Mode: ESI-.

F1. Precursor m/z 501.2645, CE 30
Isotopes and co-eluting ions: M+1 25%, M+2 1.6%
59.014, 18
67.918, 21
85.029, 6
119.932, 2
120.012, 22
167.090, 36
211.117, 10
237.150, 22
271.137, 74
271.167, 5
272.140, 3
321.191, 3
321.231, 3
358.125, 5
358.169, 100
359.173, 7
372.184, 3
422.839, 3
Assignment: Tentative formulas, best first: C24H41N2O7S-, score 0.25. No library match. tR 8.5 min.

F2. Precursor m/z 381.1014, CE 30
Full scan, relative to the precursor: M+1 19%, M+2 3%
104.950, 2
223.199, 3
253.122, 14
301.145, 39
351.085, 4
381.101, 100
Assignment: Ion formula probably C18H21O7S-. tR 7.9 min.
Annotated peaks: 381.101 = C18H21O7S- (precursor) | 301.145 = C18H21O4- loss of SO3 | 253.122 = C17H17O2- loss of CH4O5S

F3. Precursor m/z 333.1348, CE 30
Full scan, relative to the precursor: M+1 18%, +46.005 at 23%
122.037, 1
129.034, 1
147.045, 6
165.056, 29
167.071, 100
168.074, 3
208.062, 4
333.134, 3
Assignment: Ion formula probably C18H21O6-. tR 7.8 min.
Annotated peaks: 333.134 = C18H21O6- (precursor) | 167.071 = C9H11O3- loss of C9H10O3 | 165.056 = C9H9O3- loss of C9H12O3 | 147.045 = C9H7O2- loss of C9H14O4

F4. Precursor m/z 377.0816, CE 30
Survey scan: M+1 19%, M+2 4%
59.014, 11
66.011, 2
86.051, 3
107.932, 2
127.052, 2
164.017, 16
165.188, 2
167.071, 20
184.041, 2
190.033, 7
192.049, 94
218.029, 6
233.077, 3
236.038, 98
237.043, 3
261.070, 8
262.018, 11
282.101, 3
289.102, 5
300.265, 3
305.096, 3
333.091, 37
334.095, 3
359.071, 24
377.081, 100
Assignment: Ion formula probably C17H17N2O6S-. tR 8.6 min.
Annotated peaks: 377.081 = C17H17N2O6S- (precursor) | 359.071 = C17H15N2O5S- loss of H2O | 333.091 = C16H17N2O4S- loss of CO2 | 289.102 = C15H17N2O2S- loss of C2O4 | 262.018 = C12H8NO4S- loss of C5H9NO2 | 261.070 = C13H13N2O2S- loss of C4H4O4 | 236.038 = C11H10NO3S- loss of C6H7NO3 | 218.029 = C11H8NO2S- loss of C6H9NO4 | 192.049 = C10H10NOS- loss of C7H7NO5 | 190.033 = C10H8NOS- loss of C7H9NO5 | 167.071 = C9H11O3- | 164.017 = C8H6NOS- | 59.014 = C2H3O2-
Possible structures for C17H18N2O6S [M-H]- (probability): CC(=O)Oc1ccc(C(=O)NC2C(=O)N3C2SC(C)(C)C3C(=O)O)cc1: 34% | not listed: 66%

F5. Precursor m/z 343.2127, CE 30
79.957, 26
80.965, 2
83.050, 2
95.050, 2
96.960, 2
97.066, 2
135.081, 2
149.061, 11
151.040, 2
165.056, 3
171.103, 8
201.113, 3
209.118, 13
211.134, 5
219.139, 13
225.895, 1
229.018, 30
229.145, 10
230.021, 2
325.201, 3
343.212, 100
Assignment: Likely formula C18H32O6 ([M-H]-, ion C18H31O6-). The spectrum may be mixed. tR 8.7 min.

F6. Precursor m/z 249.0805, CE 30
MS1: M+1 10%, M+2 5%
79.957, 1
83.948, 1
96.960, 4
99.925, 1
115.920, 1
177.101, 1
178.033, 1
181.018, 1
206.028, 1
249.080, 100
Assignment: Ion formula probably C10H17O5S-. This ion alone may not settle the call. tR 7.8 min.
Annotated peaks: 249.080 = C10H17O5S- (precursor) | 181.018 = C5H9O5S- loss of C5H8 | 96.960 = HO4S- loss of C10H16O

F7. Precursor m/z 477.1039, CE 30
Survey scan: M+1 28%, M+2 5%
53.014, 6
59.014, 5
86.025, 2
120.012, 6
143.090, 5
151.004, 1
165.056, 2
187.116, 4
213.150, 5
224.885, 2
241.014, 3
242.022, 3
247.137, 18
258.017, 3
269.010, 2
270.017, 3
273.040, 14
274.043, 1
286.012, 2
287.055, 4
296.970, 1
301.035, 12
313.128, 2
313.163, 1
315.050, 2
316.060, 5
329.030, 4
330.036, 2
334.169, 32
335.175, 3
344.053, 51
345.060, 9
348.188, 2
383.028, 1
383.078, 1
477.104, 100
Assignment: Tentatively COc1cc(-c2oc3cc(O)cc(O)c3c(=O)c2OC2OCC(O)C(O)C2O)cc(OC)c1O or a related isomer (C22H22O12, [M-H]-). Class: Flavonoids. tR 8.3 min.
Annotated peaks: 477.104 = C22H21O12- (precursor) | 345.060 = C17H13O8- loss of C5H8O4 | 344.053 = C17H12O8-• | 329.030 = C16H9O8- loss of C6H12O4 | 315.050 = C16H11O7- loss of C6H10O5 | 301.035 = C15H9O7- loss of C7H12O5 | 287.055 = C15H11O6- loss of C7H10O6 | 273.040 = C14H9O6- | 59.014 = C2H3O2-
Possible structures for C22H22O12 [M-H]- (probability): COc1cc(-c2oc3cc(O)cc(O)c3c(=O)c2OC2OC(CO)C(O)C2O)cc(OC)c1O: 16% | COc1cc(-c2oc3cc(O)cc(O)c3c(=O)c2OC2OCC(O)C(O)C2O)cc(OC)c1O: 16% | not listed: 68%

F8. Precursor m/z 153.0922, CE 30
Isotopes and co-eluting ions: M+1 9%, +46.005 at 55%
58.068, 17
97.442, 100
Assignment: Composition C9H13O2-; not identified further. This ion alone may not settle the call. Much of the strong signal is not assigned to this ion. tR 8.7 min.

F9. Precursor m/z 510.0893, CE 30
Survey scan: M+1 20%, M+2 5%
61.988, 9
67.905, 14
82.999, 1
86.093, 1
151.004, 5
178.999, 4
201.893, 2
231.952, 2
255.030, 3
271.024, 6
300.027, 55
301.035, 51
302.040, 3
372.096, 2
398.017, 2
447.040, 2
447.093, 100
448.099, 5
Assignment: Ion formula probably C21H20NO14-. tR 7.8 min.

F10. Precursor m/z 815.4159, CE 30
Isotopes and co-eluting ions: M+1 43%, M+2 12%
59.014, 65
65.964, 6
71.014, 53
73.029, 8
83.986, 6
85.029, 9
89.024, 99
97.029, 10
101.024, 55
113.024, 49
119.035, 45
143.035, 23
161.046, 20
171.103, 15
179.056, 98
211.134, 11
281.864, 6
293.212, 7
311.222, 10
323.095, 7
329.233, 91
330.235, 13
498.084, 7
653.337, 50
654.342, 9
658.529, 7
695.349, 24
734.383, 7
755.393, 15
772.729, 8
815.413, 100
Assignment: Precursor loses C2H4O2 to 755.393. No confident formula. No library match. tR 8.7 min.

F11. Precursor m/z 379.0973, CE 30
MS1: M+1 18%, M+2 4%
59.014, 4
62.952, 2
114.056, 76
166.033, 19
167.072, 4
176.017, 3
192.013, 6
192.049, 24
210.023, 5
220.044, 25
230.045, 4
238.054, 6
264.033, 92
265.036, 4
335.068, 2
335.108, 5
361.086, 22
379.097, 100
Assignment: Ion formula probably C17H19N2O6S-. tR 7.7 min.
Annotated peaks: 379.097 = C17H19N2O6S- (precursor) | 361.086 = C17H17N2O5S- loss of H2O | 335.108 = C16H19N2O4S- loss of CO2 | 264.033 = C12H10NO4S- loss of C5H9NO2 | 238.054 = C11H12NO3S- loss of C6H7NO3 | 230.045 = C12H8NO4- loss of C5H11NO2S | 220.044 = C11H10NO2S- loss of C6H9NO4 | 210.023 = C9H8NO3S- loss of C8H11NO3 | 192.049 = C10H10NOS- loss of C7H9NO5 | 192.013 = C9H6NO2S- loss of C8H13NO4 | 166.033 = C8H8NOS- | 114.056 = C5H8NO2- | 59.014 = C2H3O2-

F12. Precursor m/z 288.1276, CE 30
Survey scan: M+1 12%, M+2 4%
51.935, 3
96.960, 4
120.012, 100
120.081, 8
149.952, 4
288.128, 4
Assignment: Ion formula probably C13H22NO4S-. tR 8.8 min.
Annotated peaks: 288.128 = C13H22NO4S- (precursor) | 120.081 = C8H10N- loss of C5H12O4S | 120.012 = C3H6NO2S- loss of C10H16O2 | 96.960 = HO4S- loss of C13H21N

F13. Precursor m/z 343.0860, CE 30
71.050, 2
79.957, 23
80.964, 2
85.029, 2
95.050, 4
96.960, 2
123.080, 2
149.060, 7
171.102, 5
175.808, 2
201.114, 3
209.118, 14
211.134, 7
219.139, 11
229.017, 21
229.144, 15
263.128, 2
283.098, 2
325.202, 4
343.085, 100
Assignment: Likely formula C15H20O7S ([M-H]-, ion C15H19O7S-). The spectrum may be mixed. tR 8.7 min.
Annotated peaks: 343.085 = C15H19O7S- (precursor) | 229.017 = C9H9O5S- loss of C6H10O2 | 219.139 = C14H19O2- loss of CO5S | 211.134 = C12H19O3- loss of C3O4S | 209.118 = C12H17O3- loss of C3H2O4S | 171.102 = C9H15O3- loss of C6H4O4S | 149.060 = C9H9O2- loss of C6H10O5S | 96.960 = HO4S- | 95.050 = C6H7O- | 85.029 = C4H5O2- | 80.964 = HO3S- | 71.050 = C4H7O-
Possible structures for C15H20O7S [M-H]- (probability): gamma-CEHC sulfate, Cc1c(OS(=O)(=O)O)cc2c(c1C)OC(C)(CCC(=O)O)CC2: 21% | not listed: 79%

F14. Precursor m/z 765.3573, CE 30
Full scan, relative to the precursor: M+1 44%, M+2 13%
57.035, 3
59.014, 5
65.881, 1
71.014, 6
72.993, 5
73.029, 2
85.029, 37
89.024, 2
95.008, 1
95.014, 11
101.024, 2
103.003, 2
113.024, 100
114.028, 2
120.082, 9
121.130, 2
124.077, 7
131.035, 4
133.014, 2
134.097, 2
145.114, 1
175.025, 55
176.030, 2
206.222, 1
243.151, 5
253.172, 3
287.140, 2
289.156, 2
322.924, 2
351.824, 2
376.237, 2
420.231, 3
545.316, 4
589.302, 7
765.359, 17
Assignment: No confident formula. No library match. tR 8.9 min.

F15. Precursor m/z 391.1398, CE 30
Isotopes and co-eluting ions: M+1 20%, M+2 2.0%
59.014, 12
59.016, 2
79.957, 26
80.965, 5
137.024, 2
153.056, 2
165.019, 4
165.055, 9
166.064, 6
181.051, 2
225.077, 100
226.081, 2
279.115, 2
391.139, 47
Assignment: Ion formula probably C20H23O8-. This ion alone may not settle the call. tR 8.9 min.
Annotated peaks: 391.139 = C20H23O8- (precursor) | 225.077 = C11H13O5- loss of C9H10O3 | 165.055 = C9H9O3- | 165.019 = C8H5O4- | 59.014 = C2H3O2-

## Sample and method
Instrument: Thermo Scientific Q Exactive Plus
Accession: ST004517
